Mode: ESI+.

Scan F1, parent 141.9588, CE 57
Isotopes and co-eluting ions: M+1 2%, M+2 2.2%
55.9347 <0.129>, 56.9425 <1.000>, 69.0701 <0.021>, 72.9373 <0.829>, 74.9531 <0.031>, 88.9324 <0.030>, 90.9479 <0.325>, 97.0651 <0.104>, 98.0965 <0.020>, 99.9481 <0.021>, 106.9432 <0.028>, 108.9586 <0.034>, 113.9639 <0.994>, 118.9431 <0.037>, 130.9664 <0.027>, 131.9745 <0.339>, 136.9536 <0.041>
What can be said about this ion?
Reads as inorganic or metal-containing ion. Confidence 0.80. Retention time: 62 s.

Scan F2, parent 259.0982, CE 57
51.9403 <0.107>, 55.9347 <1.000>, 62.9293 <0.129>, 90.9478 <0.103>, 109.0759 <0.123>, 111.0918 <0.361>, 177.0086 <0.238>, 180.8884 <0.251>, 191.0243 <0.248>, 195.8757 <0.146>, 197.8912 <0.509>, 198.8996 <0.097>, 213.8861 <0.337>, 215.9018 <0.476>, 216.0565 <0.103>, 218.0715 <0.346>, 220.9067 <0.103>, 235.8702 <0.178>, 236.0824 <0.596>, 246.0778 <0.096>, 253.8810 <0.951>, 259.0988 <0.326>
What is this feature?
Not annotated. The spectrum may be mixed. Retention time: 63 s.

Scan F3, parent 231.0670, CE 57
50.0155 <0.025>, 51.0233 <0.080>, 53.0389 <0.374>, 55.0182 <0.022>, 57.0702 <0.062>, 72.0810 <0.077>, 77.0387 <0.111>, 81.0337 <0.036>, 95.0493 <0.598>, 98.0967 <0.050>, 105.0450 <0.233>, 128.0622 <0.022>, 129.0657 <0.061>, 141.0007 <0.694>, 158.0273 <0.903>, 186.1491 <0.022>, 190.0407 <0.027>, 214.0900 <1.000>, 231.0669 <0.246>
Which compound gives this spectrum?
By mass alone: 105.0450 C6H5N2+, 95.0493 C6H7O+, 77.0387 C6H5+, 57.0702 C4H9+, 53.0389 C4H5+, 51.0233 C4H3+. The spectrum may be mixed. Retention time: 63 s.

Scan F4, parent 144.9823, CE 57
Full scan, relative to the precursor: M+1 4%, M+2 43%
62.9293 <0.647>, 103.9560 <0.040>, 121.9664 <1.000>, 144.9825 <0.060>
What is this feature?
Reads as inorganic or metal-containing ion. Confidence 0.80. Retention time: 64 s.

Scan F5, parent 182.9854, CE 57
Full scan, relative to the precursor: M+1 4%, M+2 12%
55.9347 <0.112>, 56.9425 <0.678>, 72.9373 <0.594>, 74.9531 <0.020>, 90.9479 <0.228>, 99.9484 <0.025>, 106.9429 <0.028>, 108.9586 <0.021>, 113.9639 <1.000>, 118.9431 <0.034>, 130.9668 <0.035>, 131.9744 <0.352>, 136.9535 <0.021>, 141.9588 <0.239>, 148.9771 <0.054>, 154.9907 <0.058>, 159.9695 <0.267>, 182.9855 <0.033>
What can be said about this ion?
Reads as inorganic or metal-containing ion. Confidence 0.80. Retention time: 64 s.

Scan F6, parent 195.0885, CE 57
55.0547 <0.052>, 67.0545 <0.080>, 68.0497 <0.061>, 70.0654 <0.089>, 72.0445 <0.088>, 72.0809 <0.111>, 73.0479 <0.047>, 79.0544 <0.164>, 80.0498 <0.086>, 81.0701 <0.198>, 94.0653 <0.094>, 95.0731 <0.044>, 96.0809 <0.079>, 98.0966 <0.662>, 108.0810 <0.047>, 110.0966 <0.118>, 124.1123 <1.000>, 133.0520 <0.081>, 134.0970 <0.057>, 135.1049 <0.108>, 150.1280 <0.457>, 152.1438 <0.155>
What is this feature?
By mass alone: 134.0970 C9H12N+, 124.1123 C8H14N+, 98.0966 C6H12N+, 96.0809 C6H10N+, 94.0653 C6H8N+, 80.0498 C5H6N+, 79.0544 C6H7+, 72.0809 C4H10N+, 72.0445 C3H6NO+, 70.0654 C4H8N+, 68.0497 C4H6N+, 67.0545 C5H7+, 55.0547 C4H7+. The spectrum may be mixed. Retention time: 64 s.

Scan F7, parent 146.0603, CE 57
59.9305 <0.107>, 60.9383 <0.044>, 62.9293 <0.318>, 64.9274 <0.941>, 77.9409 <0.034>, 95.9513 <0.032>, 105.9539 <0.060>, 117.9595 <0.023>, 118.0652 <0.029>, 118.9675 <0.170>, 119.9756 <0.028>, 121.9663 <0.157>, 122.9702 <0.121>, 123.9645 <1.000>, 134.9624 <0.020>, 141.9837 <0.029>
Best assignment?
Reads as inorganic or metal-containing ion. Confidence 0.80. The spectrum may be mixed. Retention time: 65 s.

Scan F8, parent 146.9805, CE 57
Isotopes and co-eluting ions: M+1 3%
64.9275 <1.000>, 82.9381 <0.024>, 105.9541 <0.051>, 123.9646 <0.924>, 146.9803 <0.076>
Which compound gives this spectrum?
Reads as inorganic or metal-containing ion. Confidence 0.80. Retention time: 65 s.

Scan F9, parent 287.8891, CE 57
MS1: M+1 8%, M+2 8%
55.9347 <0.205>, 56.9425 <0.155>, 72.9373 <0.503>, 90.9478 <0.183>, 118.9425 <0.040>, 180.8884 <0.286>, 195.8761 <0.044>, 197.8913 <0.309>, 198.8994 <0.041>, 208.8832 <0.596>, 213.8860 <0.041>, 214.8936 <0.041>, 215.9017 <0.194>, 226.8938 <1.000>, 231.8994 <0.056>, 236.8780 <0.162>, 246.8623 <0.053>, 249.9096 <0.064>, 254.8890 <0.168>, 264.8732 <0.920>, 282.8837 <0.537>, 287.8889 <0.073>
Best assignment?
Reads as inorganic or metal-containing ion. Confidence 0.80. Retention time: 65 s.

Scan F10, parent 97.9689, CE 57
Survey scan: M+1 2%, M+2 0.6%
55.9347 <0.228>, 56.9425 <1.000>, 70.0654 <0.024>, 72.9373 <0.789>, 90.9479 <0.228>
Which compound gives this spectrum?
Reads as inorganic or metal-containing ion. Confidence 0.80. Retention time: 65 s.

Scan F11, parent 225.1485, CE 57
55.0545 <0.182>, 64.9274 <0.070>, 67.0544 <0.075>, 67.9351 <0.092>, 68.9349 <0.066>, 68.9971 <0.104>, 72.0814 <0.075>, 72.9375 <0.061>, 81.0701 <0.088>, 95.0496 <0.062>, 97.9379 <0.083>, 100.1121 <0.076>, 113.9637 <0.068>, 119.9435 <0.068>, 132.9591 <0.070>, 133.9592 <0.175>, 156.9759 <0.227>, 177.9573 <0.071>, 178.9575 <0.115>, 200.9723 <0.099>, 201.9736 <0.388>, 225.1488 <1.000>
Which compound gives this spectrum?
Best ion formula, uncertain: C13H21O3+. A better scan would help confirm this. Retention time: 65 s.

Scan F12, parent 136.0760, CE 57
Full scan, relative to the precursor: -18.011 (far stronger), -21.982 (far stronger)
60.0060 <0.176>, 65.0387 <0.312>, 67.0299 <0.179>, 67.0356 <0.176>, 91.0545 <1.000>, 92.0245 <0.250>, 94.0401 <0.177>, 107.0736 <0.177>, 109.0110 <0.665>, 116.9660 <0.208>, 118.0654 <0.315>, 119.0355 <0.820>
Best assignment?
Best ion formula, uncertain: C8H10NO+. Retention time: 66 s.

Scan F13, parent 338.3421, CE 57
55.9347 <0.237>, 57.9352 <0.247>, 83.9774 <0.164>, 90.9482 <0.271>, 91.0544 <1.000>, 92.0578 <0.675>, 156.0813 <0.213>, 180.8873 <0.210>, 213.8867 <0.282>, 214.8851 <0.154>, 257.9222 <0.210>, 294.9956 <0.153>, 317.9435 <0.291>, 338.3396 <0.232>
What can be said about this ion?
Composition C22H44NO+; not identified further. A better scan would help confirm this. Some main peaks are unassigned, so the spectrum may be mixed. Retention time: 66 s.

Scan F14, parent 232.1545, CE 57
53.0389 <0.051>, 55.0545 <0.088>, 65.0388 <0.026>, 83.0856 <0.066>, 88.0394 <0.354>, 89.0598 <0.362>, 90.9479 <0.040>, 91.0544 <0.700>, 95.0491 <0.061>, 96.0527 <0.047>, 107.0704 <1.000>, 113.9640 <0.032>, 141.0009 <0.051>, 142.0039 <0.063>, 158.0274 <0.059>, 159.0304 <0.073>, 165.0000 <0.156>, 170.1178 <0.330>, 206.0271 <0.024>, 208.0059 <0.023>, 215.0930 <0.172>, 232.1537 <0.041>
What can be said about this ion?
Best ion formula, uncertain: C11H22NO4+. Confidence 0.82. The spectrum may be mixed. Retention time: 67 s.
Annotated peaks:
  53.0389: C4H5+
  55.0545: C4H7+
  83.0856: C6H11+
  88.0394: C3H6NO2+
  89.0598: C4H9O2+
  91.0544: C7H7+
  95.0491: C6H7O+
  107.0704: C4H11O3+
  170.1178: C9H16NO2+ (C2H6O2 lost)
  232.1537: C11H22NO4+ precursor

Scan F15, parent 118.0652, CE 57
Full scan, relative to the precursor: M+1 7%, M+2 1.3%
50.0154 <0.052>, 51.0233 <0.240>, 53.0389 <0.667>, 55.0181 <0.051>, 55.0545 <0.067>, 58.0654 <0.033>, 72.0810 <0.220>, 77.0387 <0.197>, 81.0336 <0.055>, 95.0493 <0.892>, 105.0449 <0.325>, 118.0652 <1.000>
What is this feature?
Composition C8H8N+; not identified further. Retention time: 67 s.

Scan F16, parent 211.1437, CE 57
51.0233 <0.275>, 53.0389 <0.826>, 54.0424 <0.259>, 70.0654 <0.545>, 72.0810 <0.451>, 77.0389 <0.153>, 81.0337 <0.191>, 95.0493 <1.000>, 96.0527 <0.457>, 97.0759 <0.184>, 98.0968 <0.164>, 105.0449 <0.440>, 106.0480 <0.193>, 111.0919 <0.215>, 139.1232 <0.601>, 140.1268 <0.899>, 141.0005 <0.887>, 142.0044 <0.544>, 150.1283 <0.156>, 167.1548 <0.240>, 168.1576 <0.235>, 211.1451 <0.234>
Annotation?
Best ion formula, uncertain: C11H19N2O2+. Confidence 0.74. Retention time: 68 s.
Annotated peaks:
  51.0233: C4H3+
  53.0389: C4H5+
  70.0654: C4H8N+
  72.0810: C4H10N+
  77.0389: C6H5+
  81.0337: C5H5O+
  95.0493: C6H7O+
  97.0759: C5H9N2+
  98.0968: C6H12N+
  105.0449: C6H5N2+
  111.0919: C6H11N2+
  139.1232: C8H15N2+ (C3H4O2 lost)
  150.1283: C10H16N+ (CH3NO2 lost)
  167.1548: C10H19N2+ (CO2 lost)
  211.1451: C11H19N2O2+ precursor

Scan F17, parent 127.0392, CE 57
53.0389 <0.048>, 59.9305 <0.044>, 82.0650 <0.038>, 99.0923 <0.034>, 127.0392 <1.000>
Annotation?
Composition C6H7O3+; not identified further. The spectrum may be mixed. Retention time: 68 s.

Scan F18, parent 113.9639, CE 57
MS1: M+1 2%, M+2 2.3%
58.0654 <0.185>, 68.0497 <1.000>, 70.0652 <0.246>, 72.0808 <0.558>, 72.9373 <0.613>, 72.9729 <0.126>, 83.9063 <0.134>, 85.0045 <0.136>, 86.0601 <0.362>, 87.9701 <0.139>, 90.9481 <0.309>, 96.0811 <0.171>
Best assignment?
Probably not a sample metabolite as such: iron adduct ion, FeC2H4NO+. A better scan would help confirm this. Confidence 0.95. Retention time: 68 s.

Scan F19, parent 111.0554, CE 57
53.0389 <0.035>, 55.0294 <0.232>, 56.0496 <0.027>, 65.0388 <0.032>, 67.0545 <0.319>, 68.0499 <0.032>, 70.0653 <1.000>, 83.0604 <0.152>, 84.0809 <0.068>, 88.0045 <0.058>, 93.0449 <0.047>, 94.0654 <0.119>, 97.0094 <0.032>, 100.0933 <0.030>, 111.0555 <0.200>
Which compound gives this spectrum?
Best ion formula, uncertain: C5H7N2O+. The spectrum may be mixed. Retention time: 68 s.

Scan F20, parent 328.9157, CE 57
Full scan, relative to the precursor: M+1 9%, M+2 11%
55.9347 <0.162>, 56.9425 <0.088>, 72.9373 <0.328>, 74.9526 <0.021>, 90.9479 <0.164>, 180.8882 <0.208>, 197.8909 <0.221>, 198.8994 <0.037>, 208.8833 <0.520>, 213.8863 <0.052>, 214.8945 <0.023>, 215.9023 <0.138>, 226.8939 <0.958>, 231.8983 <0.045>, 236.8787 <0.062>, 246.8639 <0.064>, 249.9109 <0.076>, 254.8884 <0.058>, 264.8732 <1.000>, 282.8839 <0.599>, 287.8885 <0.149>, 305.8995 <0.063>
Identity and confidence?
Reads as inorganic or metal-containing ion. Confidence 0.80. Retention time: 69 s.

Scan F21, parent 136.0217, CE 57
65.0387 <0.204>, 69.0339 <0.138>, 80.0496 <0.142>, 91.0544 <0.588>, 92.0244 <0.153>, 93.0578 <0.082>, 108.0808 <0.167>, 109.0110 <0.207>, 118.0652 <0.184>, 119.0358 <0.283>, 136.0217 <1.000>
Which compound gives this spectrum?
Best ion formula, uncertain: C7H6NS+. The spectrum may be mixed. Retention time: 69 s.

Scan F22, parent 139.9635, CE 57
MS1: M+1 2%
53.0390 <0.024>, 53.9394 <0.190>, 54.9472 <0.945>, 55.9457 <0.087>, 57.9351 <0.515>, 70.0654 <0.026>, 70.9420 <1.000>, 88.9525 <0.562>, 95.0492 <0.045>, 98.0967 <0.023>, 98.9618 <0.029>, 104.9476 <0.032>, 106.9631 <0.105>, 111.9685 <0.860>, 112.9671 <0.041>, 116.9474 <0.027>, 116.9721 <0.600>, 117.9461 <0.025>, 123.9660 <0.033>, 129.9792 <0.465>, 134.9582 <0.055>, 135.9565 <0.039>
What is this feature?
Reads as inorganic or metal-containing ion. Confidence 0.80. Retention time: 70 s.

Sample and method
Organism listed for the study: Eggerthella lenta
Mass spectrometer: Thermo Q Exactive HF hybrid Orbitrap
Sample: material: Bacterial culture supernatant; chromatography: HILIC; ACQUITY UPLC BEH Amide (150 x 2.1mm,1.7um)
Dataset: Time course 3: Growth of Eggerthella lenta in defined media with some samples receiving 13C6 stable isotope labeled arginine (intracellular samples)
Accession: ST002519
